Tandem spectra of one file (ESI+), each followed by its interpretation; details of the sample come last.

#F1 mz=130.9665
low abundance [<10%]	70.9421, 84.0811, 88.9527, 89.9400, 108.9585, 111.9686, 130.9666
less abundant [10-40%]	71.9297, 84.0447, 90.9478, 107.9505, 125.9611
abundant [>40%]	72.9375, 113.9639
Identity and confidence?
Reads as inorganic or metal-containing ion. (p = 0.80). Retention time: 39 s.

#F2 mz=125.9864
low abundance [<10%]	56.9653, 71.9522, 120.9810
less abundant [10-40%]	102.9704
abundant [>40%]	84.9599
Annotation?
Probably not a sample metabolite as such: calcium adduct ion, CaC3H4NO2+. (p = 0.65). Retention time: 39 s.

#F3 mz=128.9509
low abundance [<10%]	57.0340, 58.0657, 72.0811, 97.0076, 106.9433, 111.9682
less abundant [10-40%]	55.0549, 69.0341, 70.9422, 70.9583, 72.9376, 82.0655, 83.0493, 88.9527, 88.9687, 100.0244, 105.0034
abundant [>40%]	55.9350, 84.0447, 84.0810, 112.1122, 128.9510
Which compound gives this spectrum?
Probably not a sample metabolite as such: iron adduct ion, FeC2H3NO2+. A better scan would help confirm this. (p = 0.95). Retention time: 39 s.

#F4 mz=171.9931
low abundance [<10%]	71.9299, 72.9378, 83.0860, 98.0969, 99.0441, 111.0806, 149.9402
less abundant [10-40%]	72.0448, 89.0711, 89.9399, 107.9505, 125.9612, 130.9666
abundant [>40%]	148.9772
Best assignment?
Reads as inorganic or metal-containing ion. (p = 0.80). Retention time: 39 s.

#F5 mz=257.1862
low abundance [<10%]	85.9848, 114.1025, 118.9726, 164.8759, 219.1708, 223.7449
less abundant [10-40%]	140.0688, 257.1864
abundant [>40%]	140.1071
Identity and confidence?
Ion formula probably C13H25N2O3+. This ion alone may not settle the call. (p = 0.54). Retention time: 40 s.

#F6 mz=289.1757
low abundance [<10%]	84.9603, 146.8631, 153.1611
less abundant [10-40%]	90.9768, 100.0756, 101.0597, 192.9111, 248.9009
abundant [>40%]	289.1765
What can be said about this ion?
Ion formula probably C13H25N2O5+. A better scan would help confirm this. Retention time: 43 s.

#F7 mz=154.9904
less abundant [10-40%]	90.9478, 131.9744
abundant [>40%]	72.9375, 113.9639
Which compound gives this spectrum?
Reads as inorganic or metal-containing ion. (p = 0.80). Retention time: 43 s.

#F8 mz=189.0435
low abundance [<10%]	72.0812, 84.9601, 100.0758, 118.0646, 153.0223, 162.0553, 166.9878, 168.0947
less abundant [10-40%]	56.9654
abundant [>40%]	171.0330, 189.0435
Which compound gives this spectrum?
Mass differences fit H2O to 171.0330. Low-mass fragments fit 100.0758 C5H10NO+, 72.0812 C4H10N+. No confident formula. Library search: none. Retention time: 44 s.

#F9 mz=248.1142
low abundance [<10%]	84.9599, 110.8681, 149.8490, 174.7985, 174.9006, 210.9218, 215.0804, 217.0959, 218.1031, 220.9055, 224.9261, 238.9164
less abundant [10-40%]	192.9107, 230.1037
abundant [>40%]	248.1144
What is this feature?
Mass differences fit H2O to 230.1037, CH2O to 218.1031. No confident formula. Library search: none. Retention time: 45 s.

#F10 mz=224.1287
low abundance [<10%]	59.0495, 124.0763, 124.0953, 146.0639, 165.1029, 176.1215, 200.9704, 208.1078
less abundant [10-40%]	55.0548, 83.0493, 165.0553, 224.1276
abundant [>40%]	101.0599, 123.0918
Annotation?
Mass differences fit C3H9N to 165.0553. Ion formula probably C12H18NO3+. A better scan would help confirm this. (p = 0.86). Retention time: 46 s.

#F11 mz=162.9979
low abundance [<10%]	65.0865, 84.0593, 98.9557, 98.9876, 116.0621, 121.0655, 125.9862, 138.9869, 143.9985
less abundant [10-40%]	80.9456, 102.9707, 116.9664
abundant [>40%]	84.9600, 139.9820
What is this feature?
Reads as inorganic or metal-containing ion. A better scan would help confirm this. (p = 0.78). Retention time: 48 s.

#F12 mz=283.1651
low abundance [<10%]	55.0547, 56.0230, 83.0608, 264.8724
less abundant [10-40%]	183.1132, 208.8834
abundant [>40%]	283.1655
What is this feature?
Ion formula probably C14H23N2O4+. This ion alone may not settle the call. (p = 0.53). Retention time: 49 s.

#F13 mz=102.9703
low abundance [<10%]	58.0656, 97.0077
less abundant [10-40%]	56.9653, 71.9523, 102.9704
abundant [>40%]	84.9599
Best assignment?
Reads as inorganic or metal-containing ion. (p = 0.80). Retention time: 49 s.

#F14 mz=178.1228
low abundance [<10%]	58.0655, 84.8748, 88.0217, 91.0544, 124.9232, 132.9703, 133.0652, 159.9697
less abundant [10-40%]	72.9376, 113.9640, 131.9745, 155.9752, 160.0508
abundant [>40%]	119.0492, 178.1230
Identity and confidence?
Mass differences fit C2H7N to 133.0652, C3H9N to 119.0492. Ion formula C11H16NO+; adduct and structure open. Retention time: 49 s.

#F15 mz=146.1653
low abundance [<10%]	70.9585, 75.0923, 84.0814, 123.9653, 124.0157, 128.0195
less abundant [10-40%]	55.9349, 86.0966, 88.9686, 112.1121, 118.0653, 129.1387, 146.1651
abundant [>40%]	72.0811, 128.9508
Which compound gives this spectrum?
Mass differences fit NH3 to 129.1387. Likely spermidine, NCCCCNCCCN (C7H19N3, [M+H]+). Class: Organonitrogen compounds. (p = 0.88). Retention time: 53 s.
Candidates for C7H19N3 [M+H]+, with the chance of each: spermidine, NCCCCNCCCN 0.88; none of these 0.12

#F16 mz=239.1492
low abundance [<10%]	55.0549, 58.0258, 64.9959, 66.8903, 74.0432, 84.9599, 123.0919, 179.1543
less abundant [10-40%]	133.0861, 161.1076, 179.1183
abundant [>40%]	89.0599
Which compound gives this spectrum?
Likely pentaethylene glycol, OCCOCCOCCOCCOCCO (C10H22O6, [M+H]+). (p = 0.71). Retention time: 53 s.
Candidates for C10H22O6 [M+H]+, with the chance of each: pentaethylene glycol, OCCOCCOCCOCCOCCO 0.71; none of these 0.29

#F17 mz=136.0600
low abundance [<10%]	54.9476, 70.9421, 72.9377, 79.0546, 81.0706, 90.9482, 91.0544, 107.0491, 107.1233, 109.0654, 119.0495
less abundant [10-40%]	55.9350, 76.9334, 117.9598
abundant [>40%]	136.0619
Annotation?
Ion formula probably C4H10NO4+. Possibly formed in the source. Retention time: 55 s.

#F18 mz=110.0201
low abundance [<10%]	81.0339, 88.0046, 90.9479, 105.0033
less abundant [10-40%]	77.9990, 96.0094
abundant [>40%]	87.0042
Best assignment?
Probably not a sample metabolite as such: magnesium adduct ion, MgC2H4N3O+. A better scan would help confirm this. (p = 0.90). Retention time: 56 s.

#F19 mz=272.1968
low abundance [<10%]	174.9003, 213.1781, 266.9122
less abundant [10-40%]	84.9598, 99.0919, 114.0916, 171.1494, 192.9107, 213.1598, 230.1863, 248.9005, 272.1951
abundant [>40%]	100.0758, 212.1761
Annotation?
Mass differences fit C2H2O to 230.1863, C2H4O2 to 212.1761. Tentatively N-[4-[3-acetamidopropyl(acetyl)amino]butyl]acetamide, CC(=O)NCCCCN(CCCNC(C)=O)C(C)=O (C13H25N3O3, [M+H]+). Class: Carboxylic acids and derivatives. (p = 0.56). Retention time: 59 s.
Candidates for C13H25N3O3 [M+H]+, with the chance of each: N-[4-[3-acetamidopropyl(acetyl)amino]butyl]acetamide, CC(=O)NCCCCN(CCCNC(C)=O)C(C)=O 0.56; none of these 0.44

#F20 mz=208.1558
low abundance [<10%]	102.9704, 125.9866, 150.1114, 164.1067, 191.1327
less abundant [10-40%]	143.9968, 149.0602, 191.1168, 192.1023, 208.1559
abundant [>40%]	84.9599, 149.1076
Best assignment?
Ion formula probably C10H18N5+. Retention time: 59 s.

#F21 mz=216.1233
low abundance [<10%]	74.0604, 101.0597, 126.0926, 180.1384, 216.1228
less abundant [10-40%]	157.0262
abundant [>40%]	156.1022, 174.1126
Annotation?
Mass differences fit C2H2O to 174.1126, C2H4O2 to 156.1022. Ion C10H18NO4+, likely [M+H]+ of C10H17NO4; structure open. (p = 0.85). Retention time: 59 s.

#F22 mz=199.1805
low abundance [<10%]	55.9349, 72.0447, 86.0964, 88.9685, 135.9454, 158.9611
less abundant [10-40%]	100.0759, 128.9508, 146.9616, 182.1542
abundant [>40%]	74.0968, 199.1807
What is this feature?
Mass differences fit NH3 to 182.1542. Ion C11H23N2O+, likely [M+H]+ of C11H22N2O; structure open. Class: Organic carbonic acids and derivatives. (p = 0.89). Retention time: 60 s.
Candidates for C11H22N2O [M+H]+, with the chance of each: 3-cyclohexyl-1,1-diethylurea, CCN(CC)C(=O)NC1CCCCC1 0.20; none of these 0.80

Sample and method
Species: Rattus norvegicus
Instrument: Q Exactive
Preparation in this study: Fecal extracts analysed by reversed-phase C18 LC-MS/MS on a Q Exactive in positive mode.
Treatment: prebiotic diet
Setting: normal light-dark cycle
Material: feces
Title: ONR Primary - Rat - fecal
Keywords: ONR, Stool, metabolomics, sleep, GNPS
